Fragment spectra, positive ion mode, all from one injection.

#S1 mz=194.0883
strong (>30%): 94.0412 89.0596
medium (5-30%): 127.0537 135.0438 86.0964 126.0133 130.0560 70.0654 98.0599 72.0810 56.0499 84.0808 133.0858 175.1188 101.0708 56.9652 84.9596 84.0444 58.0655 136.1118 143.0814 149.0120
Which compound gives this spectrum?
Fragments with one fitting formula: 143.0814 C6H11N2O2+, 101.0708 C4H9N2O+, 89.0596 C4H9O2+, 86.0964 C5H12N+, 84.0808 C5H10N+, 84.0444 C4H6NO+, 72.0810 C4H10N+, 70.0654 C4H8N+. Commonly read as 89.0596 (polyethylene glycol unit), 86.0964 (leucine or isoleucine immonium), 70.0654 (proline immonium), though other structures fit. Observed at 70 s.

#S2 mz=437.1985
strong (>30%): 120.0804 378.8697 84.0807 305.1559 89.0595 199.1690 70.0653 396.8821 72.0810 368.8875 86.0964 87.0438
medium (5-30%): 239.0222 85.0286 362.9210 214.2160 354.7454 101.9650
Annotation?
Ion formula probably C18H30N4NaO7+. This ion alone may not settle the call. (p = 0.62). Observed at 78 s.
Assigned peaks: m/z 70.0653 C4H8N+; m/z 72.0810 C4H10N+; m/z 84.0807 C5H10N+; m/z 85.0286 C4H5O2+; m/z 86.0964 C5H12N+; m/z 87.0438 C4H7O2+; m/z 89.0595 C4H9O2+; m/z 120.0804 C8H10N+; m/z 199.1690 C12H23O2+; m/z 214.2160 C13H28NO+; m/z 305.1559 C12H26NaO7+

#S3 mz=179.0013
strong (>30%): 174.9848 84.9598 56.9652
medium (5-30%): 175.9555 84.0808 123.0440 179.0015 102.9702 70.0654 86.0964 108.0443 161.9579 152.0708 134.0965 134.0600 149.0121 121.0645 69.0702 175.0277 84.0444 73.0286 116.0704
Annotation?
Fragments with one fitting formula: 73.0286 C3H5O2+. Observed at 87 s.

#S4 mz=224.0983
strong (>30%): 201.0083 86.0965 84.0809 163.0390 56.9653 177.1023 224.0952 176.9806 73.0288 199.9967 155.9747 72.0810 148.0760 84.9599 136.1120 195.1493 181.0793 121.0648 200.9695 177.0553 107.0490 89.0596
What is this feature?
No confident match or formula. Observed at 110 s.

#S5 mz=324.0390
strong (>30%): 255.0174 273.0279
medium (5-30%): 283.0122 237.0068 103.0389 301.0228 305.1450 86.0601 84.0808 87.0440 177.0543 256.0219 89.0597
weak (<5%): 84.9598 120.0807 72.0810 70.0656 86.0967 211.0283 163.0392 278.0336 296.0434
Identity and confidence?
Reads as metal adduct ion. (p = 0.57). Observed at 111 s.

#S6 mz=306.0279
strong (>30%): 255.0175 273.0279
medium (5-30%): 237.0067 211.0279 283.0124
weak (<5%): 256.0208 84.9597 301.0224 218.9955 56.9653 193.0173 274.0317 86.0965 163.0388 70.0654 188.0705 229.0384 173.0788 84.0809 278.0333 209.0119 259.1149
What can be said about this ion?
Reads as metal adduct ion. (p = 0.68). Observed at 112 s.

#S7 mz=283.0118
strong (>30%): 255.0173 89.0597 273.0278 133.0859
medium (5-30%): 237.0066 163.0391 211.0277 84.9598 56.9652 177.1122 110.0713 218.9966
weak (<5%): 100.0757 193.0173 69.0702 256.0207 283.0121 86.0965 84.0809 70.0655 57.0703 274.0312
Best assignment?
Precursor loses CO to 255.0173, CH2O2 to 237.0066. Fragments with one fitting formula: 89.0597 C4H9O2+. Commonly read as 89.0597 (polyethylene glycol unit), though other structures fit. Observed at 119 s.

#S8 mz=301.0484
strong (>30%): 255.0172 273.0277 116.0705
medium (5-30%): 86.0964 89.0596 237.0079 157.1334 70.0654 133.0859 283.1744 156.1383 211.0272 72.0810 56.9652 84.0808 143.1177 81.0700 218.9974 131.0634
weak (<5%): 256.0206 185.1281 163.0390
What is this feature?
Fragments with one fitting formula: 116.0705 C5H10NO2+, 89.0596 C4H9O2+, 86.0964 C5H12N+, 84.0808 C5H10N+, 81.0700 C6H9+, 72.0810 C4H10N+, 70.0654 C4H8N+. Commonly read as 89.0596 (polyethylene glycol unit), 86.0964 (leucine or isoleucine immonium), though other structures fit. Observed at 123 s.

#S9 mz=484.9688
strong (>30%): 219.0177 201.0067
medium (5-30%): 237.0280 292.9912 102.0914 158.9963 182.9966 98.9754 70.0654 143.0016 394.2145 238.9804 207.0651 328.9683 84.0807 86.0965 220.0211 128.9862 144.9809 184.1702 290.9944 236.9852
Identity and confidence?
Fragments with one fitting formula: 102.0914 C5H12NO+, 86.0965 C5H12N+, 84.0807 C5H10N+, 70.0654 C4H8N+. Observed at 135 s.

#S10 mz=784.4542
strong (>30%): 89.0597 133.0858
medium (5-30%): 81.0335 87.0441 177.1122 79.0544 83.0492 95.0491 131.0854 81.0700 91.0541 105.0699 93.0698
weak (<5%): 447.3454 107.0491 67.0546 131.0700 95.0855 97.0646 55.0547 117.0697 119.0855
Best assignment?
Fragments with one fitting formula: 131.0854 C10H11+, 105.0699 C8H9+, 93.0698 C7H9+, 91.0541 C7H7+, 89.0597 C4H9O2+, 87.0441 C4H7O2+, 83.0492 C5H7O+, 81.0700 C6H9+, 81.0335 C5H5O+, 79.0544 C6H7+. Commonly read as 89.0597 (polyethylene glycol unit), though other structures fit. Observed at 184 s.

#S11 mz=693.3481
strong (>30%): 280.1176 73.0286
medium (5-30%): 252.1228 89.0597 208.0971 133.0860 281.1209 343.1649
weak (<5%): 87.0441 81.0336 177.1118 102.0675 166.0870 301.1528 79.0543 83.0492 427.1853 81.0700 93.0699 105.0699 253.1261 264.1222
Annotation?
Fragments with one fitting formula: 89.0597 C4H9O2+, 73.0286 C3H5O2+. Commonly read as 89.0597 (polyethylene glycol unit), though other structures fit. Observed at 276 s.

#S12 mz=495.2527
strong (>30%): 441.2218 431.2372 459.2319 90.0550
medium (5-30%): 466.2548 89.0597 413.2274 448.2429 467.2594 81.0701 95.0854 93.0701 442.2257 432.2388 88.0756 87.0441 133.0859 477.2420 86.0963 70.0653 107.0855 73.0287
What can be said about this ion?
Precursor loses CO to 467.2594, 2 H2O to 459.2319, 3 H2O to 441.2218, CH2O2 + H2O to 431.2372. Fragments with one fitting formula: 107.0855 C8H11+, 95.0854 C7H11+, 93.0701 C7H9+, 90.0550 C3H8NO2+, 89.0597 C4H9O2+, 88.0756 C4H10NO+, 87.0441 C4H7O2+, 86.0963 C5H12N+, 81.0701 C6H9+, 73.0287 C3H5O2+, 70.0653 C4H8N+. Commonly read as 89.0597 (polyethylene glycol unit), though other structures fit. Candidate ion formulas, none certain: C25H39N2O6S+ 0.33. Observed at 294 s.

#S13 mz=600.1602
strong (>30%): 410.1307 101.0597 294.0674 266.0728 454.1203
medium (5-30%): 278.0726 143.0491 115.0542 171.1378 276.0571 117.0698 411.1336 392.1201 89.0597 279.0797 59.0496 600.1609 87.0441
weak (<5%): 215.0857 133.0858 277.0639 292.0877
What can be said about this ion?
Precursor loses C12H20O10 to 276.0571. Fragments with one fitting formula: 117.0698 C9H9+, 115.0542 C9H7+, 101.0597 C5H9O2+, 89.0597 C4H9O2+, 87.0441 C4H7O2+, 59.0496 C3H7O+. Observed at 339 s.

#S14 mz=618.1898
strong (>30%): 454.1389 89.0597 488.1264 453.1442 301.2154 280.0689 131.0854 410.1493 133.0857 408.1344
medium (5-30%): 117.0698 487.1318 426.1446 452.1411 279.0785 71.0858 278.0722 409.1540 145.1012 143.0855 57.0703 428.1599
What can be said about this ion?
Fragments with one fitting formula: 145.1012 C11H13+, 143.0855 C11H11+, 131.0854 C10H11+, 117.0698 C9H9+, 89.0597 C4H9O2+, 71.0858 C5H11+, 57.0703 C4H9+. Commonly read as 89.0597 (polyethylene glycol unit), though other structures fit. Candidate ion formulas, none certain: C21H37N3O16P+ 0.11. Observed at 374 s.

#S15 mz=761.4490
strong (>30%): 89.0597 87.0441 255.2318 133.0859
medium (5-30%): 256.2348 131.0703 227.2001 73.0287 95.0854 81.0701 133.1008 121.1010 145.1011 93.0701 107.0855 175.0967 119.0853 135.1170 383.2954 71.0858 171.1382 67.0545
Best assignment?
Fragments with one fitting formula: 171.1382 C10H19O2+, 145.1011 C11H13+, 135.1170 C10H15+, 131.0703 C6H11O3+, 121.1010 C9H13+, 119.0853 C9H11+, 107.0855 C8H11+, 95.0854 C7H11+, 93.0701 C7H9+, 89.0597 C4H9O2+, 87.0441 C4H7O2+, 81.0701 C6H9+, 73.0287 C3H5O2+, 71.0858 C5H11+, 67.0545 C5H7+. Commonly read as 89.0597 (polyethylene glycol unit), though other structures fit. Observed at 436 s.

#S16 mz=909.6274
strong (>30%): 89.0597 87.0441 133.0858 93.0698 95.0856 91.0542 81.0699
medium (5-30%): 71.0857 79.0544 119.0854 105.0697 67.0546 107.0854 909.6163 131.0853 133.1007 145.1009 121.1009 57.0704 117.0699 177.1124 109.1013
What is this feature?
Fragments with one fitting formula: 145.1009 C11H13+, 131.0853 C10H11+, 121.1009 C9H13+, 119.0854 C9H11+, 117.0699 C9H9+, 109.1013 C8H13+, 107.0854 C8H11+, 105.0697 C8H9+, 95.0856 C7H11+, 93.0698 C7H9+, 91.0542 C7H7+, 89.0597 C4H9O2+, 87.0441 C4H7O2+, 81.0699 C6H9+, 79.0544 C6H7+, 71.0857 C5H11+, 67.0546 C5H7+, 57.0704 C4H9+. Commonly read as 91.0542 (benzyl or tropylium), 89.0597 (polyethylene glycol unit), though other structures fit. Observed at 489 s.

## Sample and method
Organism or sample type: Homo sapiens
MS platform: Q Exactive
Study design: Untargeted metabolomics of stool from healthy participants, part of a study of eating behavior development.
Extract: ethanol-water (9:1)
Method: C18 RP-UHPLC, Q Exactive, positive mode
Material: stool
Clinical group: healthy
Project: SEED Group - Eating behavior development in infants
Tags: Metabolomics
